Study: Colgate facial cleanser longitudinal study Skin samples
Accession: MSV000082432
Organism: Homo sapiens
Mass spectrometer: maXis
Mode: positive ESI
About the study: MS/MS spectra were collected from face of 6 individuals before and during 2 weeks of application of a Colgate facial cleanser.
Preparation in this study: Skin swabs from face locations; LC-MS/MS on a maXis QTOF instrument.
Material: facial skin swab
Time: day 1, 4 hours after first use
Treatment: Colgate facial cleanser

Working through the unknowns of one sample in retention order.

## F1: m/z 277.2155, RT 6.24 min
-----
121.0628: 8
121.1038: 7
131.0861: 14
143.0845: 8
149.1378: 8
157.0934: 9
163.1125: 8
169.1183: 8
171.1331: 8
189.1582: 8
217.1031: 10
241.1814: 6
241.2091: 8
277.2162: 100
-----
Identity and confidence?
Best ion formula, uncertain: C18H29O2+.

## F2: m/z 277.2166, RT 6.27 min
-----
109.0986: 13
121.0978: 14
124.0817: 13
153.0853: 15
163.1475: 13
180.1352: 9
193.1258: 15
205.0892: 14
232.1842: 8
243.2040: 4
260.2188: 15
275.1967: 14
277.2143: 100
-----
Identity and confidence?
Composition C18H29O2+; not identified further. A better scan would help confirm this.

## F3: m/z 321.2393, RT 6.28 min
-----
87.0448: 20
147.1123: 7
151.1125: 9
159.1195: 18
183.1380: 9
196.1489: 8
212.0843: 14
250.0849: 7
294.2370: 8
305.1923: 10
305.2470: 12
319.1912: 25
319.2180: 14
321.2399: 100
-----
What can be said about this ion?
Best ion formula, uncertain: C20H33O3+. A better scan would help confirm this.

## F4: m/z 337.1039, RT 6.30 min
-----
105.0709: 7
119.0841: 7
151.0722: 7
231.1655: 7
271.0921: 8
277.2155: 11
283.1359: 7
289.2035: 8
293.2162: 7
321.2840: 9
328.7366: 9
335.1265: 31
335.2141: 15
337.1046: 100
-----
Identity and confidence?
Best ion formula, uncertain: C18H18NaO5+. Another ion of the same compound would help confirm this.

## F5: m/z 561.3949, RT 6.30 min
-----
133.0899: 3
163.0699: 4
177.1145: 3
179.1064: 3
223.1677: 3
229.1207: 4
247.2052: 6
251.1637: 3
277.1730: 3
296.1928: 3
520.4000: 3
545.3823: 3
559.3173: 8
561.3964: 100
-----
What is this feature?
Best ion formula, uncertain: C28H58NaO9+. Another ion of the same compound would help confirm this.

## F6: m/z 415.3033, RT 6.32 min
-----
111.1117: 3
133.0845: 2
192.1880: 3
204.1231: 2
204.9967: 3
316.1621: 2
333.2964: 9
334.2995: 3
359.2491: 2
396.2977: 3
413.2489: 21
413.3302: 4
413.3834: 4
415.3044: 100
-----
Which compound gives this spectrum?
Best ion formula, uncertain: C21H44NaO6+. Another ion of the same compound would help confirm this.

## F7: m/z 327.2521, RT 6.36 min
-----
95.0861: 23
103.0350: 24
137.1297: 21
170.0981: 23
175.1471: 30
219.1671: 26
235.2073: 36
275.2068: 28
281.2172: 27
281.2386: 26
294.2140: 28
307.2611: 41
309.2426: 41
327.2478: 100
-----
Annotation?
Precursor loses H2O to 309.2426. By mass alone: 95.0861 C7H11+.

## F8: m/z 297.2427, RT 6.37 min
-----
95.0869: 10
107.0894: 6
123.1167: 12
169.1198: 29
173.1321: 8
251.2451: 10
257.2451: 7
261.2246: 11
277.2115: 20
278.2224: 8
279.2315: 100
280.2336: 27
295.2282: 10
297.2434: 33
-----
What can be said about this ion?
Composition C18H33O3+; not identified further. A better scan would help confirm this.
Peak assignments: 123.1167 C9H15+; 279.2315 C18H31O2+ (loss of H2O); 297.2434 C18H33O3+ precursor

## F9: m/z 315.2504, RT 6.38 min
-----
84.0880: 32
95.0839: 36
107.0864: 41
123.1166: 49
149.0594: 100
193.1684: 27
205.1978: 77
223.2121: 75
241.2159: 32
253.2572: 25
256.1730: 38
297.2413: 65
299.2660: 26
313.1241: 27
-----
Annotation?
Precursor loses H2O to 297.2413. By mass alone: 123.1166 C9H15+, 107.0864 C8H11+.

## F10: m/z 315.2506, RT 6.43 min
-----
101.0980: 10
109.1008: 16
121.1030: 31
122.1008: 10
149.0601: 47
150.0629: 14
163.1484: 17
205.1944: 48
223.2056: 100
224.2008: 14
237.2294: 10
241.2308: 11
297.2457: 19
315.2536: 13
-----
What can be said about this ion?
A weak lead: MG 15:1, C18H34O4, [M+H]+.
Peak assignments: 109.1008 C8H13+; 163.1484 C12H19+; 205.1944 C15H25+; 223.2056 C15H27O+ (loss of C3H8O3); 315.2536 C18H35O4+ precursor

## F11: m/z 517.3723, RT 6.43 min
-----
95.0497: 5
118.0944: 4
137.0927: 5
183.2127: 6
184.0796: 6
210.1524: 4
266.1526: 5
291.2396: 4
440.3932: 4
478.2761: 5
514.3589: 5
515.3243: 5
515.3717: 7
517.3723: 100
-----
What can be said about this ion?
Best ion formula, uncertain: C26H54NaO8+. Another ion of the same compound would help confirm this.

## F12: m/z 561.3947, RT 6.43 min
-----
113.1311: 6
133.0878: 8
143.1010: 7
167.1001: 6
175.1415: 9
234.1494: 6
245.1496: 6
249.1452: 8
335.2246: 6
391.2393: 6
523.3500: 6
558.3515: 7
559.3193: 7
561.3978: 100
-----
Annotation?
Composition C28H58NaO9+; not identified further. Another ion of the same compound would help confirm this.

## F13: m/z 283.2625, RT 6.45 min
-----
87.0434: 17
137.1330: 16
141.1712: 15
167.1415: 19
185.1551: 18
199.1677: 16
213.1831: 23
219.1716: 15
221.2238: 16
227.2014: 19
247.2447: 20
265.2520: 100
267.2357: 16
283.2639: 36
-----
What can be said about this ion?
Composition C18H35O2+; not identified further. May be an in-source fragment.

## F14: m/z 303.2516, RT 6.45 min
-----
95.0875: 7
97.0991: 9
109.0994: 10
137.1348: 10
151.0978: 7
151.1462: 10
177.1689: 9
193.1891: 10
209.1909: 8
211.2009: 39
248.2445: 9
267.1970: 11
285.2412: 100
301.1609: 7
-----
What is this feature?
A weak lead: MG 14:0, C17H34O4, [M+H]+. A better scan would help confirm this.
Peak assignments: 209.1909 C14H25O+ (loss of C3H10O3); 285.2412 C17H33O3+ (loss of H2O)

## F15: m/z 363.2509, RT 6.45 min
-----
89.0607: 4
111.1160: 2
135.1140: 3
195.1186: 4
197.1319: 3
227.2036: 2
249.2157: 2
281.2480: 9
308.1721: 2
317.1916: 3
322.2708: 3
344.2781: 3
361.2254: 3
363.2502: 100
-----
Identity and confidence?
Best ion formula, uncertain: C22H35O4+. A better scan would help confirm this.

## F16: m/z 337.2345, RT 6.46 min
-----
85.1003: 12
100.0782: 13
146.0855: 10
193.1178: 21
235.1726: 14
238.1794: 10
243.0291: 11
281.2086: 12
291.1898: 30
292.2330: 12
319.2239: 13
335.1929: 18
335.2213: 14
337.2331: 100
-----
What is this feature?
Precursor loses H2O to 319.2239. By mass alone: 85.1003 C6H13+.

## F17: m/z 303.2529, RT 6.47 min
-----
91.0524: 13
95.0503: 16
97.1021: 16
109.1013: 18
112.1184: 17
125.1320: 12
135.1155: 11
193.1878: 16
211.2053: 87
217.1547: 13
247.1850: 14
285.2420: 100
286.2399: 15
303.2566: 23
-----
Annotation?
Likely the lipid MG 14:0 (C17H34O4, [M+H]+).
Peak assignments: 95.0503 C6H7O+; 97.1021 C7H13+; 109.1013 C8H13+; 125.1320 C9H17+; 135.1155 C10H15+; 211.2053 C14H27O+ (loss of C3H8O3); 285.2420 C17H33O3+ (loss of H2O)

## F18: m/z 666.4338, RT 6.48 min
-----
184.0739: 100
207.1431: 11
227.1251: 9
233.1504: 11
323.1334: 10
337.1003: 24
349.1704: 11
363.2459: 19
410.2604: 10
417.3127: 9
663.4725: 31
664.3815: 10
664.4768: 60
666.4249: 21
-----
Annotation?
Best ion formula, uncertain: C33H65NO10P+.

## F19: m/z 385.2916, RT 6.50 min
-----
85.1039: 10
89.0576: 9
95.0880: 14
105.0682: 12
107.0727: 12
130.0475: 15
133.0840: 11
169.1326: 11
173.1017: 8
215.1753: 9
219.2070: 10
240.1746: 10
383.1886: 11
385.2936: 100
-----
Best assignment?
Best ion formula, uncertain: C20H42NaO5+.

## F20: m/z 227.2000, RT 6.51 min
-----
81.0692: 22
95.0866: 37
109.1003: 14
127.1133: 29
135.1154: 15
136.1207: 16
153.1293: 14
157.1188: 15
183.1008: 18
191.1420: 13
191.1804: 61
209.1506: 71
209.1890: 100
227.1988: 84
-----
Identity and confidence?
Likely formula C14H26O2 ([M+H]+, ion C14H27O2+). A better scan would help confirm this.
Peak assignments: 81.0692 C6H9+; 95.0866 C7H11+; 109.1003 C8H13+; 191.1804 C14H23+ (loss of 2 H2O); 209.1890 C14H25O+ (loss of H2O); 227.1988 C14H27O2+ precursor

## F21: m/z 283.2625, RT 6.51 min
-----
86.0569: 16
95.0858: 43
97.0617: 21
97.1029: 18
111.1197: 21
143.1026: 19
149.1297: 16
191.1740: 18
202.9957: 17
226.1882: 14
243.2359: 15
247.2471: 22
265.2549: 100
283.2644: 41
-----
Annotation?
Likely formula C18H34O2 ([M+H]+, ion C18H35O2+). Some main peaks are unassigned, so the spectrum may be mixed.

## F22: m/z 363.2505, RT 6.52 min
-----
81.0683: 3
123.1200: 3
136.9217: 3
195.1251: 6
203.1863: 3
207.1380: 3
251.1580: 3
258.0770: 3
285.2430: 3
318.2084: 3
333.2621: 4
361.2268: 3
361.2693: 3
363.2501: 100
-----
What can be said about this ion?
Best ion formula, uncertain: C22H35O4+. A better scan would help confirm this.

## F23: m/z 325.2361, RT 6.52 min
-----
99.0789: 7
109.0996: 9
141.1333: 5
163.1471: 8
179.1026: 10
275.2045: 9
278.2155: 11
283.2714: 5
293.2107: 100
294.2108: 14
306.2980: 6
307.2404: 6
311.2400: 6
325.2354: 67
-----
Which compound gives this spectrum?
A weak lead: MG 14:0, C17H34O4, [M+Na]+. Another ion of the same compound would help confirm this.
Peak assignments: 163.1471 C12H19+; 179.1026 C9H16NaO2+; 293.2107 C16H30NaO3+ (loss of CH4O); 325.2354 C17H34NaO4+ precursor

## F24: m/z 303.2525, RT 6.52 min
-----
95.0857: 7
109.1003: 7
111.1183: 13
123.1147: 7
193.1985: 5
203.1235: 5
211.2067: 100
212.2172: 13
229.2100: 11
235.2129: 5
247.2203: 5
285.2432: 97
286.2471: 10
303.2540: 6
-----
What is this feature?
Likely the lipid MG 14:0 (C17H34O4, [M+H]+). A better scan would help confirm this.
Peak assignments: 95.0857 C7H11+; 109.1003 C8H13+; 211.2067 C14H27O+ (loss of C3H8O3); 285.2432 C17H33O3+ (loss of H2O); 303.2540 C17H35O4+ precursor

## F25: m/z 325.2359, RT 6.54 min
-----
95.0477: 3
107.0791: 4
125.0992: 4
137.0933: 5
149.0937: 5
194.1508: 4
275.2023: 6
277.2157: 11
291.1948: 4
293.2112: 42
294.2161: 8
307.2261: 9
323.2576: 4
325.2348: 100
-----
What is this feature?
Composition C17H34NaO4+; not identified further. Another ion of the same compound would help confirm this.

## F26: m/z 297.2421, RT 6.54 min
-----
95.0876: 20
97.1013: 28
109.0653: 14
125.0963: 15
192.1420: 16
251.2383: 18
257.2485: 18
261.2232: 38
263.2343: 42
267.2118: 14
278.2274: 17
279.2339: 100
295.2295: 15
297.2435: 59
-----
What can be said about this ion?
Composition C18H33O3+; not identified further.

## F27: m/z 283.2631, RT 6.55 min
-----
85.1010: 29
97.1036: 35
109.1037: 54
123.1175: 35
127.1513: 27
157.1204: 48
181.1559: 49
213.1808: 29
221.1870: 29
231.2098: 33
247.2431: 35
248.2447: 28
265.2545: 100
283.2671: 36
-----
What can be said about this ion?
Composition C18H35O2+; not identified further. Some main peaks are unassigned, so the spectrum may be mixed.

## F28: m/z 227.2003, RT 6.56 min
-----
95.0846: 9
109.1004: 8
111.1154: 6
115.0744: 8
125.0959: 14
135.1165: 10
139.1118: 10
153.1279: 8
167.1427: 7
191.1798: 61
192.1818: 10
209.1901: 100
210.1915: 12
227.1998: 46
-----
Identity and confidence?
[M+H]+ of C14H26O2; a weak lead is delta-Tetradecalactone, CCCCCCCCCC1CCCC(=O)O1 or something close to it. Class: Lactones.
Candidates for C14H26O2 [M+H]+, with the chance of each: delta-Tetradecalactone, CCCCCCCCCC1CCCC(=O)O1 20%; gamma-Tetradecalactone, CCCCCCCCCCC1CCC(=O)O1 7%; 8-heptyloxocan-2-one, CCCCCCCC1CCCCCC(=O)O1 4%; other 69%
Peak assignments: 95.0846 C7H11+; 109.1004 C8H13+; 111.1154 C8H15+; 115.0744 C6H11O2+; 125.0959 C8H13O+; 139.1118 C9H15O+ (loss of C5H12O); 153.1279 C10H17O+ (loss of C4H10O); 167.1427 C11H19O+ (loss of C3H8O); 191.1798 C14H23+ (loss of 2 H2O); 209.1901 C14H25O+ (loss of H2O); 227.1998 C14H27O2+ precursor

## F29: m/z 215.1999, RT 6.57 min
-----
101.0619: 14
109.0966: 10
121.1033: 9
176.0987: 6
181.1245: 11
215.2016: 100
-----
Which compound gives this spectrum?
Best ion formula, uncertain: C13H27O2+.
